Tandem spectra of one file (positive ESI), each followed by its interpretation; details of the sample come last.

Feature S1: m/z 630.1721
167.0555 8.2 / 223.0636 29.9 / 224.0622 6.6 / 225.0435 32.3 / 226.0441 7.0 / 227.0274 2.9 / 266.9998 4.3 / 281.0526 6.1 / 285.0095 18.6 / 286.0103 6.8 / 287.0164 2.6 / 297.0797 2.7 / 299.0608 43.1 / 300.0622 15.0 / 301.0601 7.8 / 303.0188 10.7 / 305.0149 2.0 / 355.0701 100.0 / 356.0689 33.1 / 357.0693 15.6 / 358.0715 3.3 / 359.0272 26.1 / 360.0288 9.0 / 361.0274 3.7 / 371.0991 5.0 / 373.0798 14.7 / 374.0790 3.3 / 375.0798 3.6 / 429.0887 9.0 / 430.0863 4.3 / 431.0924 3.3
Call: Likely siloxane background ion. Estimated probability 0.95. RT = 7.4 min

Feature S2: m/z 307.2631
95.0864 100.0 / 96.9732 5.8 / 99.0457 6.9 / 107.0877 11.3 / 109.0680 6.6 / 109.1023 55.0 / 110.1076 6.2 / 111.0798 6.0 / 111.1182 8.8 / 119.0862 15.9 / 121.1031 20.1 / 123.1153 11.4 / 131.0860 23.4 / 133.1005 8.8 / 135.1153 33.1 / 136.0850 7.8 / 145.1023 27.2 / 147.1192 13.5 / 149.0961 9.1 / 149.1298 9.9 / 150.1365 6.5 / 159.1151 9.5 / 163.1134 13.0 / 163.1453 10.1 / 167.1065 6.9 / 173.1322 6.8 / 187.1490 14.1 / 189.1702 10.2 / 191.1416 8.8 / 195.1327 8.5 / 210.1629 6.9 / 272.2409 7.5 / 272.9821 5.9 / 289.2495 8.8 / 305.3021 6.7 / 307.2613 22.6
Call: Composition C20H35O2+; not identified further. RT = 7.4 min

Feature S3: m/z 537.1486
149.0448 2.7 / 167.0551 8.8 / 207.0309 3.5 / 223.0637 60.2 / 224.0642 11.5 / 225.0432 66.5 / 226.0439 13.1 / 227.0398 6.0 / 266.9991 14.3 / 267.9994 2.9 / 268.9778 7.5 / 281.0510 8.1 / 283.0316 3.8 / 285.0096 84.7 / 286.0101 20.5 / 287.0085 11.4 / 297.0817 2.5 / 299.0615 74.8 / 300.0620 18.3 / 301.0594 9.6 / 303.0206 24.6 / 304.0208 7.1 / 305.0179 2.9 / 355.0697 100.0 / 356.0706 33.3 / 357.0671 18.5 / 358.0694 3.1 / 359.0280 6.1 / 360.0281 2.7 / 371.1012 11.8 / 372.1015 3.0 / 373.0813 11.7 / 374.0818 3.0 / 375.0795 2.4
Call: Likely siloxane background ion. Estimated probability 0.95. RT = 7.6 min

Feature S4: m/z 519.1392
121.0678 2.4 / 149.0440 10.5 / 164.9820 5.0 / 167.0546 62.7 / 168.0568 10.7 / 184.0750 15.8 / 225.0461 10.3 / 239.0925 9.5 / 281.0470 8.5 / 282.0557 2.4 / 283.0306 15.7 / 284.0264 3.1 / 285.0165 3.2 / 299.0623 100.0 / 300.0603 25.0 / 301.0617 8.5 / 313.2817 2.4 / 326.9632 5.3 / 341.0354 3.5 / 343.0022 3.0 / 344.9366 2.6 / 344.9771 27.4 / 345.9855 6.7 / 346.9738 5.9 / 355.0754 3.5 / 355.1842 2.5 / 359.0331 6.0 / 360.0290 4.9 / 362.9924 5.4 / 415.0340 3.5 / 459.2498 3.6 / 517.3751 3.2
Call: Likely siloxane background ion. Estimated probability 0.95. RT = 7.6 min

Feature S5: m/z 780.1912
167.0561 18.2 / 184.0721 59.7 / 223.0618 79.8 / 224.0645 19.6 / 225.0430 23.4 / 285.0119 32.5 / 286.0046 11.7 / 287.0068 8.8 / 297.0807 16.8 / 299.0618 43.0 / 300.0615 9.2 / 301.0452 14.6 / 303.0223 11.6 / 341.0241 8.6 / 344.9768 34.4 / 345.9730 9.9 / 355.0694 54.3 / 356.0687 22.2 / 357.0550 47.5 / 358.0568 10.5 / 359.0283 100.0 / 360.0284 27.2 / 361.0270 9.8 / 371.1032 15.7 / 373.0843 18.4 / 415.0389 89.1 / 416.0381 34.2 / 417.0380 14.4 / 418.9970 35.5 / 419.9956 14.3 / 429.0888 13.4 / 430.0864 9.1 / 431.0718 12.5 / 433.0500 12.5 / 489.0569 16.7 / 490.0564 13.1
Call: Likely siloxane background ion. Estimated probability 0.95. RT = 7.7 min

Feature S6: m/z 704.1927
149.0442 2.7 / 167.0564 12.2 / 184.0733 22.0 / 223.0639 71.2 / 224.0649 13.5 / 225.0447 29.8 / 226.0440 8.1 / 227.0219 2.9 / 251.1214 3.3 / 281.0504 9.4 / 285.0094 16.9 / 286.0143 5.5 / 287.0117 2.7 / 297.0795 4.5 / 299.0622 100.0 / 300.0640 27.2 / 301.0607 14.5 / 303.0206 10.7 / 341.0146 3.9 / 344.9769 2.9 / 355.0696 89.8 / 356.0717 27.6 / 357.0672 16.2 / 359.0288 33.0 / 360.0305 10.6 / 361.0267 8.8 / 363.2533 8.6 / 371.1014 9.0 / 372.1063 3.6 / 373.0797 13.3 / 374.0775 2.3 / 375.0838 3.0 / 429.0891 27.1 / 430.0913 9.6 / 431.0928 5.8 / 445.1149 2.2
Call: Likely siloxane background ion. Estimated probability 0.95. RT = 7.8 min

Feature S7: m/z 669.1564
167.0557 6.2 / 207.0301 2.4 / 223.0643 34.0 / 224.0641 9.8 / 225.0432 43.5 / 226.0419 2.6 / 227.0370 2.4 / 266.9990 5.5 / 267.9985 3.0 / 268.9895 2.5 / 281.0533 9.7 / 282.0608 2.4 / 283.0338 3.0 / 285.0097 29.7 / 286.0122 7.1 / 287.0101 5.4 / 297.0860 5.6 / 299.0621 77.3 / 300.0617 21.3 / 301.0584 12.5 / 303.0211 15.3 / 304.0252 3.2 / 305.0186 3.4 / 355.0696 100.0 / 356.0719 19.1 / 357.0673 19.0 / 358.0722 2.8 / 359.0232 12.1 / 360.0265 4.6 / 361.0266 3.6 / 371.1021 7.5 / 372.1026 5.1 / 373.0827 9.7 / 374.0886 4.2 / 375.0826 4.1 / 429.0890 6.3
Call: Likely siloxane background ion. Estimated probability 0.95. RT = 7.9 min

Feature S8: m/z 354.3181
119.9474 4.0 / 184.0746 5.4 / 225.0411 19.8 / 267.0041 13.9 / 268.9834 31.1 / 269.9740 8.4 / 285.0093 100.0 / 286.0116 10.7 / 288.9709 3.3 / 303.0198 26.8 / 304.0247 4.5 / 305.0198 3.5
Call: Likely siloxane background ion. Estimated probability 0.95. RT = 8.1 min

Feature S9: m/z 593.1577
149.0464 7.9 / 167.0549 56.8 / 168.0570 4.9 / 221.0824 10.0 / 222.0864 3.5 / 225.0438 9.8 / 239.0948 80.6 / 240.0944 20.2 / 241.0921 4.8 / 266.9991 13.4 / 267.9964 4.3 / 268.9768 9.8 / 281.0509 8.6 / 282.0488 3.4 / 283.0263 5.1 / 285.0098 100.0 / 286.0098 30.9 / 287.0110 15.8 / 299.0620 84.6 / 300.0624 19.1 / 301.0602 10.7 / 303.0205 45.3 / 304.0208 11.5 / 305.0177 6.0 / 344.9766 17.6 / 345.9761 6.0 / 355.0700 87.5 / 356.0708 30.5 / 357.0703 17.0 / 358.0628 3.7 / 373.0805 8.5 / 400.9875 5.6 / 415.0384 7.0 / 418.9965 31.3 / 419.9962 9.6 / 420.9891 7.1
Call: Likely siloxane background ion. Estimated probability 0.95. RT = 8.1 min

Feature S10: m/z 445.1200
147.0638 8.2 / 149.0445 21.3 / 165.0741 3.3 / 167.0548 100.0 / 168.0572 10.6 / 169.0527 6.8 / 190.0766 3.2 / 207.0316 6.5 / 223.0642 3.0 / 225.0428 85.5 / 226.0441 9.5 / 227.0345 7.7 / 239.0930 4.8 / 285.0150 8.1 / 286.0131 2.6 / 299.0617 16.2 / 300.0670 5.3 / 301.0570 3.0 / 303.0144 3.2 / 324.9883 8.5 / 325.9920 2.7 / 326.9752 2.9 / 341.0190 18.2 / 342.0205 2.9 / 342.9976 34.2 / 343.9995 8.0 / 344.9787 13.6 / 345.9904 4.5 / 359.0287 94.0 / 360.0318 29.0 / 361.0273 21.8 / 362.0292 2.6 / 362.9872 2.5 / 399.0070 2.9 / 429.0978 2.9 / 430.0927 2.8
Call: Likely siloxane background ion. Estimated probability 0.95. RT = 8.1 min

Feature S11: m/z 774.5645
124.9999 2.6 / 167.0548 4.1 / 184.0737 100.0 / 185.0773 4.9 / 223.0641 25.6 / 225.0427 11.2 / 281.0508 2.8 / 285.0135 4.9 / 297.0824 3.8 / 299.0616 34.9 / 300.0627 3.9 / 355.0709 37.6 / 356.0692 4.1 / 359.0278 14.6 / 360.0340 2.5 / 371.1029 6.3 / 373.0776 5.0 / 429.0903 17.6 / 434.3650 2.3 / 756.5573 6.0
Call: Probably PC 34:2;O, C42H80NO9P, as [M+H]+. RT = 8.2 min

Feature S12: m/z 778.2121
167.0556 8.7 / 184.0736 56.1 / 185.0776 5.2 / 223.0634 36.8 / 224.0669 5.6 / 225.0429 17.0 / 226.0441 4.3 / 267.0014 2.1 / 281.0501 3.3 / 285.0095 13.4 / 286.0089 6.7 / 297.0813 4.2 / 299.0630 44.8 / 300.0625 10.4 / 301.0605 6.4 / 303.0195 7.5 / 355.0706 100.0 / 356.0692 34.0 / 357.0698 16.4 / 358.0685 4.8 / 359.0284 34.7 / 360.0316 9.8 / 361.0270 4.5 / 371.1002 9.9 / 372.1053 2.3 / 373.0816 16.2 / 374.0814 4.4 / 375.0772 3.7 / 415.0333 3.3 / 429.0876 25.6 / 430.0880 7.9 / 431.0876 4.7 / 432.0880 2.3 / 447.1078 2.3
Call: Likely siloxane background ion. Estimated probability 0.95. RT = 8.3 min

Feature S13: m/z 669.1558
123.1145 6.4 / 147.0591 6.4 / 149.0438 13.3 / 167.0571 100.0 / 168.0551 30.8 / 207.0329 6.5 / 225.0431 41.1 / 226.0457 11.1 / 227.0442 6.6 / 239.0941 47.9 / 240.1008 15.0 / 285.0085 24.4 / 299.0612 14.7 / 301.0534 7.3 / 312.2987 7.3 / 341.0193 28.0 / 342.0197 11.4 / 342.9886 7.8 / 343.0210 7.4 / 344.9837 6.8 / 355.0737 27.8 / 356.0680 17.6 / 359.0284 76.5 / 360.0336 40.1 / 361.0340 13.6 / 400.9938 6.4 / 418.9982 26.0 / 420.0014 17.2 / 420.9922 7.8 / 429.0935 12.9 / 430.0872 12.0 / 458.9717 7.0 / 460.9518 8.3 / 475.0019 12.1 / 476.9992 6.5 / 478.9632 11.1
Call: Likely siloxane background ion. Estimated probability 0.95. RT = 8.5 min

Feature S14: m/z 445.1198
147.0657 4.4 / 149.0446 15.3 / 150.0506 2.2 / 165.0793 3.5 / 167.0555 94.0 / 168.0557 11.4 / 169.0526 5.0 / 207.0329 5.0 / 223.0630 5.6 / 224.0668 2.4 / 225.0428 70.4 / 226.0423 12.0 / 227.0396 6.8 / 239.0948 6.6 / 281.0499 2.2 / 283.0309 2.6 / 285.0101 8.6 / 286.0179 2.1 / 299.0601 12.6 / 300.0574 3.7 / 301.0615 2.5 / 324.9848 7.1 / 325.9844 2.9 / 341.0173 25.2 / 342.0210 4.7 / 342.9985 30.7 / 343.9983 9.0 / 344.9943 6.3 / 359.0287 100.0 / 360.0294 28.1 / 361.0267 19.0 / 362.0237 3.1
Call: Likely siloxane background ion. Estimated probability 0.95. RT = 8.5 min

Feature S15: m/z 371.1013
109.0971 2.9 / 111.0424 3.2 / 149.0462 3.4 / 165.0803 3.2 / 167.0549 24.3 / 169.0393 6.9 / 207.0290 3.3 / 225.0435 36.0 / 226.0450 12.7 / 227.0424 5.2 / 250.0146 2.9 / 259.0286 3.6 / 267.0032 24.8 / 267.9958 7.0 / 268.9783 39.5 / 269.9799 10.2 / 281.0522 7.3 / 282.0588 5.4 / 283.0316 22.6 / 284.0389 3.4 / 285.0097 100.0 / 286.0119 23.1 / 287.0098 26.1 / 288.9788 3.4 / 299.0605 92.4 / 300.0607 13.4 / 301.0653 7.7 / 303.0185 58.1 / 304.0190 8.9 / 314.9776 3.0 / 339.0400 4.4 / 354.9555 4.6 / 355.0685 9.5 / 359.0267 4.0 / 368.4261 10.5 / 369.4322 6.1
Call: Likely siloxane background ion. Estimated probability 0.95. RT = 8.5 min

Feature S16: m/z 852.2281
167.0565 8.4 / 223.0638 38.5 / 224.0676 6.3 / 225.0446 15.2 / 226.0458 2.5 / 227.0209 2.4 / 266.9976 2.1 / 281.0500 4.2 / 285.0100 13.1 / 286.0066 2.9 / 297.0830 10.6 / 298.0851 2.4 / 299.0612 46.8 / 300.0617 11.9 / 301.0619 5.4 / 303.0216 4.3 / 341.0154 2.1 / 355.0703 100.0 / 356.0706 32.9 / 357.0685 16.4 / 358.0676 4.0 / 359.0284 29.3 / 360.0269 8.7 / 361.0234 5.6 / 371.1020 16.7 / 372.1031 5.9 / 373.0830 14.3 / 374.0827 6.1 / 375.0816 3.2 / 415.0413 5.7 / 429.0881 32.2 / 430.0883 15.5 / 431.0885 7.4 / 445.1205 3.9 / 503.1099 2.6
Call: Likely siloxane background ion. Estimated probability 0.95. RT = 8.7 min

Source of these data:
Source given for the study: Chordata
Instrument: maXis
Material: feces (bile acid extract)
Health: no disease reported
Extract: methanol (100%)
Method: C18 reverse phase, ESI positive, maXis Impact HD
Animal group: birds
Study: TEST Bile Acids
Keywords: Bile Acids
